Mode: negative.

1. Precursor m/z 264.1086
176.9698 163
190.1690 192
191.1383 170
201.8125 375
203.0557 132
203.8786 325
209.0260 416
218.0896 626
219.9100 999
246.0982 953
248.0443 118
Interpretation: Ion formula probably C10H18NO7-. This ion alone may not settle the call. Much of the strong signal is not assigned to this ion. Observed at 1801 s. CE 35.

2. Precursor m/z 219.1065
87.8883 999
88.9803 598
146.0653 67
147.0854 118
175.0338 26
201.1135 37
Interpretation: Ion formula probably C9H16NO5-. The selected precursor is its M+1 isotope peak. Observed at 1799 s. CE 35.

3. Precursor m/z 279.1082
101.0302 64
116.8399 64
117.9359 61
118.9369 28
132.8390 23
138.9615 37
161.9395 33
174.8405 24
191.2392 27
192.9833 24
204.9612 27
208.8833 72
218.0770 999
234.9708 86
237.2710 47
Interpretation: The ion is C11H19O8-. A better scan would help confirm this. Much of the strong signal is not assigned to this ion. Observed at 1798 s. CE 35.

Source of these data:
Listed for the study as a whole: Petroselinum crispum, blank sample
Instrument: LTQ-FT (Thermo Fisher Scientific)
This injection: cultivar: Paramount; tissue: root; treatment: cultivation shelf grown, 34S labeled; organism: Petroselinum crispum
Dataset: LC-MS analysis of parsley
Accession: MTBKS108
